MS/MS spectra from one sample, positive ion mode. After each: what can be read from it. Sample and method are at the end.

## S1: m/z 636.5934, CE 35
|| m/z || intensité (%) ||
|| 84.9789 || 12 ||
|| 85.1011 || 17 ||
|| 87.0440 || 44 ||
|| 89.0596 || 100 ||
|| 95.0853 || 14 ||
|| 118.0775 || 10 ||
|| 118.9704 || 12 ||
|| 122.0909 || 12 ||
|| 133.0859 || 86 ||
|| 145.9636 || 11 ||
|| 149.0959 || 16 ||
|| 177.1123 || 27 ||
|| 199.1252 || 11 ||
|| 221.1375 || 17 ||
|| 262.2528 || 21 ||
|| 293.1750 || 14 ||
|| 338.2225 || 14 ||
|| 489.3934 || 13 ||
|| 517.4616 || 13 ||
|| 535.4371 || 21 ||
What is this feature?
Low-mass fragments fit 149.0959 C10H13O+, 95.0853 C7H11+, 89.0596 C4H9O2+, 87.0440 C4H7O2+, 85.1011 C6H13+. The spectrum may be mixed. RT = 9.1 min

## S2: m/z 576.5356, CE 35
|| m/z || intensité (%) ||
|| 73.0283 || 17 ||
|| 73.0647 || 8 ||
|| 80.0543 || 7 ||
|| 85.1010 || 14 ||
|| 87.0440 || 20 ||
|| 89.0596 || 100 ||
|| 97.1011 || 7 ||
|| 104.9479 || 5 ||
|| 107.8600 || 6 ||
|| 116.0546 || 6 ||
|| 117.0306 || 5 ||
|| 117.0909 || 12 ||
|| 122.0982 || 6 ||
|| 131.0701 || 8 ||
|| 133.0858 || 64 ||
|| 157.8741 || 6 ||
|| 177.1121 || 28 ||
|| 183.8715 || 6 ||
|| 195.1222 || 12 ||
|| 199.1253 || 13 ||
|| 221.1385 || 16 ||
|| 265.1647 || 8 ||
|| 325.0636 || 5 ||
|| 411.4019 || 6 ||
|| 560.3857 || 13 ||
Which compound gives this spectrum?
Low-mass fragments fit 131.0701 C6H11O3+, 117.0909 C6H13O2+, 97.1011 C7H13+, 89.0596 C4H9O2+, 87.0440 C4H7O2+, 85.1010 C6H13+, 73.0647 C4H9O+, 73.0283 C3H5O2+. RT = 9.2 min

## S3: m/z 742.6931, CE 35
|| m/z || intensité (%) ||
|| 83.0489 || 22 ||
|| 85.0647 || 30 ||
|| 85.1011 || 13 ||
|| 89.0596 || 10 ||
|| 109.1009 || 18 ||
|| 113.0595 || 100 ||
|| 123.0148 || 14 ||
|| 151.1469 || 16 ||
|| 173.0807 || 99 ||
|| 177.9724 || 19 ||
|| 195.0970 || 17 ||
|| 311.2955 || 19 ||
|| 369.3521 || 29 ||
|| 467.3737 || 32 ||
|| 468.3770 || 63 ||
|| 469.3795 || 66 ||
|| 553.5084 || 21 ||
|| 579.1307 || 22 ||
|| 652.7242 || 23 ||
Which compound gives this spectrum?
Low-mass fragments fit 173.0807 C8H13O4+, 113.0595 C6H9O2+, 109.1009 C8H13+, 89.0596 C4H9O2+, 85.1011 C6H13+, 85.0647 C5H9O+, 83.0489 C5H7O+. RT = 9.4 min

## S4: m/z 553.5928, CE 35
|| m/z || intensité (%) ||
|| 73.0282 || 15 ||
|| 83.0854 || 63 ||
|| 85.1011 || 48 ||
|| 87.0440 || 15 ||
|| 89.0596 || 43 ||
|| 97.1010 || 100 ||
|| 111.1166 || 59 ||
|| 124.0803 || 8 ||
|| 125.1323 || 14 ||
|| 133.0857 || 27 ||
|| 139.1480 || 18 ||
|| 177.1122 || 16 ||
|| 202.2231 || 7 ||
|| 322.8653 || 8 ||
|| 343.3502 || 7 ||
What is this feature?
Low-mass fragments fit 139.1480 C10H19+, 125.1323 C9H17+, 111.1166 C8H15+, 97.1010 C7H13+, 89.0596 C4H9O2+, 87.0440 C4H7O2+, 85.1011 C6H13+, 83.0854 C6H11+, 73.0282 C3H5O2+. RT = 9.4 min

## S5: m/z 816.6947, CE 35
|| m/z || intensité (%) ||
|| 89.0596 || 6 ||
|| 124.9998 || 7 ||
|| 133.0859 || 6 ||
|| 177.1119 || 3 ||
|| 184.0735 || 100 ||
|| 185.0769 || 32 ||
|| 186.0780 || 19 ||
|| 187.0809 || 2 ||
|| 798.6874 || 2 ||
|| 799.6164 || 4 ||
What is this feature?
Tentative composition C46H95N3O6P+. Another ion of the same compound would help confirm this. The spectrum may be mixed. RT = 9.0 min.
Peak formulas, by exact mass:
  124.9998 C2H6O4P+
  184.0735 C5H15NO4P+

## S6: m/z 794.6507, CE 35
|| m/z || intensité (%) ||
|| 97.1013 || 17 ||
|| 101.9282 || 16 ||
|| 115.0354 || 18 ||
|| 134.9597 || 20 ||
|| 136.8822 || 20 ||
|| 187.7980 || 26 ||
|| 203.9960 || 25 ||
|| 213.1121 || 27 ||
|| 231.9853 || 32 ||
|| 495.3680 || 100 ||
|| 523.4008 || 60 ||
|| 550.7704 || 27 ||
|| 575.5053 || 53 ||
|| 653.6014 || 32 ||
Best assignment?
The ion is C47H88NO8+. This scan alone may not settle the call. RT = 9.1 min

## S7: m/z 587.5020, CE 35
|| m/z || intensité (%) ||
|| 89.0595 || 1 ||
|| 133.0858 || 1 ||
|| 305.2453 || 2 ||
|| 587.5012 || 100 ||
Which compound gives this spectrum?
Tentative composition C36H68NaO4+. Class: Fatty Acyls. RT = 9.4 min.
Peak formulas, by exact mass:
  305.2453 C18H34NaO2+
  587.5012 C36H68NaO4+ precursor

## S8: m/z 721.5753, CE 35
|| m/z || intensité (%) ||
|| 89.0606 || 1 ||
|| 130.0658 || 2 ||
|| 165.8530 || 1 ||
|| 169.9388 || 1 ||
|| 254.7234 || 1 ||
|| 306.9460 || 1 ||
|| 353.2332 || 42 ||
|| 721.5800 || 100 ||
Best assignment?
Candidate ion formulas, none certain: C47H77O5+ (49% of fragment height). RT = 9.0 min

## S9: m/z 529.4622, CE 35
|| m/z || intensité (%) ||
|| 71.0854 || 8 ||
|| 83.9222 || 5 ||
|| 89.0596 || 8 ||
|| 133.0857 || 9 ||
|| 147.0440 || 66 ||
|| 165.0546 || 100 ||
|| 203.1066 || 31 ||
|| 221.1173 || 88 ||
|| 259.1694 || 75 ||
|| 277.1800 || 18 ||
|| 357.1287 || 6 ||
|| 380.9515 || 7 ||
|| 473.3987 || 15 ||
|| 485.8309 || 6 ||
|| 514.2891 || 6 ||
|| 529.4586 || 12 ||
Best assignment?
[M+H]+ of C35H60O3; a weak lead is CCCCCCCCCCCCCCCCCCOC(=O)C=Cc1cc(C(C)(C)C)c(O)c(C(C)(C)C)c1 or something close to it. RT = 9.4 min.
Candidates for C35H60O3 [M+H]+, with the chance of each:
  CCCCCCCCCCCCCCCCCCOC(=O)C=Cc1cc(C(C)(C)C)c(O)c(C(C)(C)C)c1 0.69
  not listed 0.31
Peak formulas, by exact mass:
  71.0854 C5H11+
  147.0440 C9H7O2+
  165.0546 C9H9O3+
  203.1066 C13H15O2+
  221.1173 C13H17O3+
  259.1694 C17H23O2+
  277.1800 C17H25O3+
  473.3987 C31H53O3+
  529.4586 C35H61O3+ precursor

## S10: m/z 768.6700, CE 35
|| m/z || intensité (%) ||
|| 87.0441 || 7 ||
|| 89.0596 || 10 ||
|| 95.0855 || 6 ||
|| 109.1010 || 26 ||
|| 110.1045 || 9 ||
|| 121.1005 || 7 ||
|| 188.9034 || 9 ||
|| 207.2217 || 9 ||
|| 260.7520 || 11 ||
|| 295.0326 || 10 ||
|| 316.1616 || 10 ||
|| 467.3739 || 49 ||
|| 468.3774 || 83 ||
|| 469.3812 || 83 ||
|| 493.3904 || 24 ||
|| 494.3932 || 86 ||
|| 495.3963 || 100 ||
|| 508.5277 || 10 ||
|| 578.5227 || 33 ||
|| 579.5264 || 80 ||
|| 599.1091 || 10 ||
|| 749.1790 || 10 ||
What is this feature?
Low-mass fragments fit 109.1010 C8H13+, 95.0855 C7H11+, 89.0596 C4H9O2+, 87.0441 C4H7O2+. RT = 9.4 min

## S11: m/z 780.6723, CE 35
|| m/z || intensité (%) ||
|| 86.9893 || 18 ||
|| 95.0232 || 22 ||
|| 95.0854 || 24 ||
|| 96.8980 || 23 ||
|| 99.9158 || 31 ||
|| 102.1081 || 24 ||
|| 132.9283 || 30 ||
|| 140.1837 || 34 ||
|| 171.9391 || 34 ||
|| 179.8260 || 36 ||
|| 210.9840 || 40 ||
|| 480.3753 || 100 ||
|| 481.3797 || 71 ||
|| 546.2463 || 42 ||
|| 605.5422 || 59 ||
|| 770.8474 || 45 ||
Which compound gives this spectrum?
The ion is C47H90NO7+. This scan alone may not settle the call. Much of the strong signal is not assigned to this ion. RT = 9.4 min

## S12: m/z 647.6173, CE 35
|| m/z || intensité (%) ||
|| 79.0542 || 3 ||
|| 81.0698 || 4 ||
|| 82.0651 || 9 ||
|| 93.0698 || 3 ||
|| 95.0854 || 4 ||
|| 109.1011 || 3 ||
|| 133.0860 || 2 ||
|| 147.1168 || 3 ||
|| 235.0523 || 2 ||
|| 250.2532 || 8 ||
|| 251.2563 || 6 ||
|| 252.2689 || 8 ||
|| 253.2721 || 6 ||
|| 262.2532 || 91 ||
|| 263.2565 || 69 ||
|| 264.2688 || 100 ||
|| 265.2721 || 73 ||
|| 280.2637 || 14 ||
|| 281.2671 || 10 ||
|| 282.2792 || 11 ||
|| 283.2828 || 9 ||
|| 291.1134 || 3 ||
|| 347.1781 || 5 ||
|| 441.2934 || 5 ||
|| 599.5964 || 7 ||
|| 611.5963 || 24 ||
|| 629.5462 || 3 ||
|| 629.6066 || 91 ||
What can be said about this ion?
The ion is C42H80NO3+. What was isolated is the M+1 isotope of that ion. RT = 9.4 min

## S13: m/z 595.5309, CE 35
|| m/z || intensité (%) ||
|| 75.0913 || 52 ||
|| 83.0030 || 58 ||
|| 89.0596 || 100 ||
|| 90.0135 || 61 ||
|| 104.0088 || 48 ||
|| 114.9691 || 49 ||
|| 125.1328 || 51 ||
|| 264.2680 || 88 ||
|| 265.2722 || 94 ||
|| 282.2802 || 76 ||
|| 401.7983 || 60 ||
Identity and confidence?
The ion is C37H71O5+. This scan alone may not settle the call. Much of the strong signal is not assigned to this ion. RT = 9.2 min

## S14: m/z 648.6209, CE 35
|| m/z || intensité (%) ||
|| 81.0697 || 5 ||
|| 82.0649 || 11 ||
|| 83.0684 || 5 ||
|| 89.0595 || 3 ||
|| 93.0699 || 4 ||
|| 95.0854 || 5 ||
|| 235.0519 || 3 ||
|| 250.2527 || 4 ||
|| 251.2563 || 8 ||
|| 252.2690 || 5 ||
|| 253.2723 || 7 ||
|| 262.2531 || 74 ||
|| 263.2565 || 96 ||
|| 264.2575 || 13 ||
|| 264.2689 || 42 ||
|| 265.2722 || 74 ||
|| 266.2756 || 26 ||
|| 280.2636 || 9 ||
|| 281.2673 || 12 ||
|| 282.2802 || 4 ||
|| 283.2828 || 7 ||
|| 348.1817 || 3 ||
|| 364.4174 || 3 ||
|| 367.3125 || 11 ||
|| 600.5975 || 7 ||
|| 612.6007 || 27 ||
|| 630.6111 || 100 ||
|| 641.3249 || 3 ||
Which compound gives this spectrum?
Precursor loses H2O to 630.6111, 2 H2O to 612.6007. Low-mass fragments fit 82.0649 C5H8N+, 81.0697 C6H9+. RT = 9.3 min

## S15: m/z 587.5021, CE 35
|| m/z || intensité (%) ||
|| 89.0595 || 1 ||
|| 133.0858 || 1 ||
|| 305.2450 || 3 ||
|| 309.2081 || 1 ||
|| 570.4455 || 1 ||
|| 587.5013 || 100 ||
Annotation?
Tentative composition C36H68NaO4+. RT = 8.9 min.
Peak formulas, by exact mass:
  305.2450 C18H34NaO2+
  587.5013 C36H68NaO4+ precursor

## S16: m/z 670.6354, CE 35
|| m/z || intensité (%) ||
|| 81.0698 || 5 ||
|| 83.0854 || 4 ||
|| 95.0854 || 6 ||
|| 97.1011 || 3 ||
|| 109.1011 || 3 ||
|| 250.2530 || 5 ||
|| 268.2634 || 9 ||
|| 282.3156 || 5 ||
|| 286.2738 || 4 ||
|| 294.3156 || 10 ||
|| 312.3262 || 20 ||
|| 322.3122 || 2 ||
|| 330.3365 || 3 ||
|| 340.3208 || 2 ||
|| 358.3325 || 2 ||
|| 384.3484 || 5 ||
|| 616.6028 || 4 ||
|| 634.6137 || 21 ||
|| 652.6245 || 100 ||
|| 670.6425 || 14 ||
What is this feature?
Tentatively the lipid Cer 41:0;O4 (C41H83NO5, [M+H]+). RT = 9.3 min.
Peak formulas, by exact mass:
  81.0698 C6H9+
  95.0854 C7H11+
  250.2530 C17H32N+
  268.2634 C17H34NO+
  282.3156 C19H40N+
  286.2738 C17H36NO2+
  294.3156 C20H40N+
  312.3262 C20H42NO+
  384.3484 C23H46NO3+
  616.6028 C41H78NO2+
  634.6137 C41H80NO3+
  652.6245 C41H82NO4+

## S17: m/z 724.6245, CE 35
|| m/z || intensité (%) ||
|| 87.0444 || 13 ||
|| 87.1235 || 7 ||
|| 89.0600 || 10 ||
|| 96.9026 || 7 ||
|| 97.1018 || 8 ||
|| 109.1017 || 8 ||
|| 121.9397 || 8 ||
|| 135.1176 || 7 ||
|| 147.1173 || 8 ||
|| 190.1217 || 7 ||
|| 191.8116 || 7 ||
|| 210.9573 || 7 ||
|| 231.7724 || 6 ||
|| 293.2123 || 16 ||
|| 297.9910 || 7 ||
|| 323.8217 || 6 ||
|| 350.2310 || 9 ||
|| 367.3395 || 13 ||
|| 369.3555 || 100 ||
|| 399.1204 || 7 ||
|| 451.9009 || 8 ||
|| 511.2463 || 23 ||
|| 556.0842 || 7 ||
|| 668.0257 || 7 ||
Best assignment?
Low-mass fragments fit 147.1173 C11H15+, 109.1017 C8H13+, 89.0600 C4H9O2+, 87.0444 C4H7O2+. RT = 9.0 min

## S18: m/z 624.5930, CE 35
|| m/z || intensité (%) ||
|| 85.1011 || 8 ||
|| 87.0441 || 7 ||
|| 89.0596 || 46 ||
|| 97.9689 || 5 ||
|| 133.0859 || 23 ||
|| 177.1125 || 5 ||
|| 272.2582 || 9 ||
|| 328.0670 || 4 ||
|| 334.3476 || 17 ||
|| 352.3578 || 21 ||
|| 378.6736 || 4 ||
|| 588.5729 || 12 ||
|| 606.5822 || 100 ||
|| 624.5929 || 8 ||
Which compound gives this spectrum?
Tentatively the lipid Cer 39:1;O3 (C39H77NO4, [M+H]+). The spectrum may be mixed. RT = 9.0 min.
Peak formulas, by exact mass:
  85.1011 C6H13+
  87.0441 C4H7O2+
  272.2582 C16H34NO2+
  334.3476 C23H44N+
  352.3578 C23H46NO+
  588.5729 C39H74NO2+
  606.5822 C39H76NO3+
  624.5929 C39H78NO4+ precursor

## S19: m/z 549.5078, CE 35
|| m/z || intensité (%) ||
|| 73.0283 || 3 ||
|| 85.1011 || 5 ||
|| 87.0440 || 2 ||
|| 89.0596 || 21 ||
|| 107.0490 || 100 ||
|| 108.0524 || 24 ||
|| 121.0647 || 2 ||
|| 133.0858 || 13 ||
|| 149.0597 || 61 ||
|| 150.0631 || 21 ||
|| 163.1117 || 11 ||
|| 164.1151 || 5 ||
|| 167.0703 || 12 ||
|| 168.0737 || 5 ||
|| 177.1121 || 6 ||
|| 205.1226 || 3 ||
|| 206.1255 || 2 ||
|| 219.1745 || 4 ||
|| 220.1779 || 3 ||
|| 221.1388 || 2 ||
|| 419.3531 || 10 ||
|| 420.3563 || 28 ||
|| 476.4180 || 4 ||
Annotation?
[M+NH4]+ of C35H62O3; probably Irganox 1076, CCCCCCCCCCCCCCCCCCOC(=O)CCc1cc(C(C)(C)C)c(O)c(C(C)(C)C)c1 or a near isomer. Class: Fatty Acyls. What was isolated is the M+1 isotope of that ion. The spectrum may be mixed. RT = 9.1 min

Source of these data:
Organism or sample type: Homo sapiens
Mass spectrometer: Obitrap ID-X Tribrid
Material: tibial bone
Method: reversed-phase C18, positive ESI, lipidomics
Clinical group: deceased body donor
Time: 834 days post-mortem
Decomposition stage: Skeletonised
Project: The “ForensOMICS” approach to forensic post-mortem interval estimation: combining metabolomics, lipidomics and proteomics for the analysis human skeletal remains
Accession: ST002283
